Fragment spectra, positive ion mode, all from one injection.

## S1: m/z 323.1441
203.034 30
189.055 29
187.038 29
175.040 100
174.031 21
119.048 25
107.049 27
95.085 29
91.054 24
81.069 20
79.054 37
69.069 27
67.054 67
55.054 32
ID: Small ions: 91.054 C7H7+, 81.069 C6H9+, 79.054 C6H7+, 69.069 C5H9+, 67.054 C5H7+, 55.054 C4H7+. No formula scored well. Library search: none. Elutes at 4.1 min.

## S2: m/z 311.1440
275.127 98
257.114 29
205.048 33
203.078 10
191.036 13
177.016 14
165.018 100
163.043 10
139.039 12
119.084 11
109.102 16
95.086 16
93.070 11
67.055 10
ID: Small ions: 109.102 C8H13+, 95.086 C7H11+, 93.070 C7H9+. No formula scored well. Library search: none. Elutes at 4.1 min.

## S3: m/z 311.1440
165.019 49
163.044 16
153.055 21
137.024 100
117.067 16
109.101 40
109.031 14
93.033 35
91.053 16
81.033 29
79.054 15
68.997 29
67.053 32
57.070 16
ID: Small ions: 109.101 C8H13+, 91.053 C7H7+, 79.054 C6H7+, 57.070 C4H9+. No formula scored well. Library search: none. Elutes at 4.1 min.

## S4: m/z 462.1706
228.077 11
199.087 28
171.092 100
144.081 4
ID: Formula candidates: C18H28N3O11+ 0.35. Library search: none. Elutes at 4.1 min.

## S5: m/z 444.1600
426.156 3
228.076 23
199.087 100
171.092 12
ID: Formula candidates: C18H26N3O10+ 0.35. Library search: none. Elutes at 4.1 min.

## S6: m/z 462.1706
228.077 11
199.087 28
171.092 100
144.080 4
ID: Formula candidates: C18H28N3O11+ 0.45. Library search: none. Elutes at 4.1 min.

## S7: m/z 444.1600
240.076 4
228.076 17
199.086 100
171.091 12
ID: Formula candidates: C18H26N3O10+ 0.38. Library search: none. Elutes at 4.1 min.

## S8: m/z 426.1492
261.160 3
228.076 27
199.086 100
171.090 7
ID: Formula candidates: C18H24N3O9+ 0.34; C14H30NNaO10P+ 0.08. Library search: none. Elutes at 4.1 min.

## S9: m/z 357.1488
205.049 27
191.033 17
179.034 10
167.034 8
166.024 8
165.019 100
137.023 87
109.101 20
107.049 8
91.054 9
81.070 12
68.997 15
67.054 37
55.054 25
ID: Small ions: 109.101 C8H13+, 91.054 C7H7+, 81.070 C6H9+, 67.054 C5H7+, 55.054 C4H7+. No formula scored well. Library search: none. Elutes at 4.1 min.

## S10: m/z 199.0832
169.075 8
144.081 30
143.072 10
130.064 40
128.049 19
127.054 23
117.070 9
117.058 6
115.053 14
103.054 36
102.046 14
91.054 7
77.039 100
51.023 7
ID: Small ions: 144.081 C10H10N+, 130.064 C9H8N+, 117.070 C9H9+, 115.053 C9H7+, 103.054 C8H7+, 91.054 C7H7+, 77.039 C6H5+, 51.023 C4H3+. No formula scored well. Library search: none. Elutes at 4.2 min.

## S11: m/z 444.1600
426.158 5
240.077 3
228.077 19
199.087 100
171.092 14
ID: Formula candidates: C18H26N3O10+ 0.35. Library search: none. Elutes at 4.2 min.

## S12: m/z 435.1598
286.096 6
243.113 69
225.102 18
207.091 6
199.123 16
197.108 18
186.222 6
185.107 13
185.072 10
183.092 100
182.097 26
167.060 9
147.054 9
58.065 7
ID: Small ions: 58.065 C3H8N+. Formula candidates: C17H27N2O11+ 0.45; C21H28ClN4O2S+ 0.08. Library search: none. Elutes at 4.2 min.

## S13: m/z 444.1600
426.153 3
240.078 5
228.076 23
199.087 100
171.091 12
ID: Formula candidates: C18H26N3O10+ 0.64. Top candidate: [M+H]+ of C18H25N3O10. Under C18H26N3O10+: main product ions: 228.076 C12H10N3O2+, 199.087 C12H11N2O+, 171.091 C11H11N2+. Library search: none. Elutes at 4.2 min.

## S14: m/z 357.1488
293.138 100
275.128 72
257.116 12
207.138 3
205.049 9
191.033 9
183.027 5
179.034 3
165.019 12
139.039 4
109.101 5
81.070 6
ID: Small ions: 109.101 C8H13+, 81.070 C6H9+. No formula scored well. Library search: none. Elutes at 4.2 min.

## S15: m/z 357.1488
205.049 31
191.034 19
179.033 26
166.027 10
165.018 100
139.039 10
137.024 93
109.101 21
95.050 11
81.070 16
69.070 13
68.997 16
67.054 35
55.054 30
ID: Small ions: 109.101 C8H13+, 95.050 C6H7O+, 81.070 C6H9+, 69.070 C5H9+, 67.054 C5H7+, 55.054 C4H7+. No formula scored well. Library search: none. Elutes at 4.2 min.

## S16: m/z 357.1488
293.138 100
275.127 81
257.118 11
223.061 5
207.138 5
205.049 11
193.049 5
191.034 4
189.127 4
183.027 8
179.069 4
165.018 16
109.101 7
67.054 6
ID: Small ions: 109.101 C8H13+, 67.054 C5H7+. No formula scored well. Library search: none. Elutes at 4.2 min.

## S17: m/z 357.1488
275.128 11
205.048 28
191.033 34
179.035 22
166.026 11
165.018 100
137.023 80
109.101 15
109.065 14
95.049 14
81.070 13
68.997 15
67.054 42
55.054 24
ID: Small ions: 109.101 C8H13+, 109.065 C7H9O+, 81.070 C6H9+, 67.054 C5H7+, 55.054 C4H7+. No formula scored well. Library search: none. Elutes at 4.2 min.

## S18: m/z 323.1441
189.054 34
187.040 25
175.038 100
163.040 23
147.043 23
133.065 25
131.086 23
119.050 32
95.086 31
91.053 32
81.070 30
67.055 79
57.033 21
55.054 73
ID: Small ions: 131.086 C10H11+, 95.086 C7H11+, 91.053 C7H7+, 81.070 C6H9+, 67.055 C5H7+, 57.033 C3H5O+, 55.054 C4H7+. No formula scored well. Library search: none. Elutes at 4.2 min.

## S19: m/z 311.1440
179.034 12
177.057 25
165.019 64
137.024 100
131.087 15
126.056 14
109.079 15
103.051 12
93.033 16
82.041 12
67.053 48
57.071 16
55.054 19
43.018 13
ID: Small ions: 55.054 C4H7+, 43.018 C2H3O+. No formula scored well. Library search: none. Elutes at 4.2 min.

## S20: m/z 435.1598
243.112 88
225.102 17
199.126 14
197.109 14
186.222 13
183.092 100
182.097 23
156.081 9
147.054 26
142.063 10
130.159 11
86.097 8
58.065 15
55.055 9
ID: Small ions: 156.081 C11H10N+, 130.159 C8H20N+, 86.097 C5H12N+, 58.065 C3H8N+, 55.055 C4H7+. No formula scored well. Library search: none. Elutes at 4.2 min.

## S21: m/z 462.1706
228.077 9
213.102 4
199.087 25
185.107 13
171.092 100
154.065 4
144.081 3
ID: Formula candidates: C18H28N3O11+ 0.46. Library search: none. Elutes at 4.2 min.

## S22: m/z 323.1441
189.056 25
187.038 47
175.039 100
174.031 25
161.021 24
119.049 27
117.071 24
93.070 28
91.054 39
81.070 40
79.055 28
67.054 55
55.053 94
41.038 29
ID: Small ions: 117.071 C9H9+, 93.070 C7H9+, 91.054 C7H7+, 81.070 C6H9+, 79.055 C6H7+, 67.054 C5H7+, 55.053 C4H7+, 41.038 C3H5+. No formula scored well. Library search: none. Elutes at 4.2 min.

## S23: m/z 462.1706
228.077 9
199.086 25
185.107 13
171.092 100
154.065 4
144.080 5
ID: Formula candidates: C18H28N3O11+ 0.40. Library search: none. Elutes at 4.3 min.

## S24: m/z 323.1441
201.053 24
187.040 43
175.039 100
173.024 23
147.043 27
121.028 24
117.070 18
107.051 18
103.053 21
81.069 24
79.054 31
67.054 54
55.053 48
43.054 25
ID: Small ions: 117.070 C9H9+, 103.053 C8H7+, 79.054 C6H7+, 67.054 C5H7+, 55.053 C4H7+, 43.054 C3H7+. No formula scored well. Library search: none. Elutes at 4.3 min.

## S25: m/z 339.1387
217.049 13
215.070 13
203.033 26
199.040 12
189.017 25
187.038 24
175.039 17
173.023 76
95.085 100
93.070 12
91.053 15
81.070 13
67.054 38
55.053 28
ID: Likely metal adduct ion. Elutes at 4.3 min.

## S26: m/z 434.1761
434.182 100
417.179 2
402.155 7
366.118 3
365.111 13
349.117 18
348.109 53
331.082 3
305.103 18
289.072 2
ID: Formula candidates: C17H28N3O10+ 0.23. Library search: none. Elutes at 4.3 min.

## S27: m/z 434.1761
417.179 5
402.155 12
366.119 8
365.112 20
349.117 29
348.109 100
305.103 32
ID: Formula candidates: C17H28N3O10+ 0.18. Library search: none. Elutes at 4.3 min.

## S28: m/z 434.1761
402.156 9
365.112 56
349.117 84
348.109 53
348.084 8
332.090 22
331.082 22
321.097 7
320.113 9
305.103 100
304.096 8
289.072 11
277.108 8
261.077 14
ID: Formula candidates: C18H32N3O5S2+ 0.11. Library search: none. Elutes at 4.3 min.

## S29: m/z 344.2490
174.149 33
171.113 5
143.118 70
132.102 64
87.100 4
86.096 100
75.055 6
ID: Small ions: 86.096 C5H12N+, 75.055 C2H7N2O+. No formula scored well. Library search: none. Elutes at 4.3 min.

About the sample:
Species: Penicillium atrosanguineum
Instrument: 6545 Q-TOF LC/MS
Preparation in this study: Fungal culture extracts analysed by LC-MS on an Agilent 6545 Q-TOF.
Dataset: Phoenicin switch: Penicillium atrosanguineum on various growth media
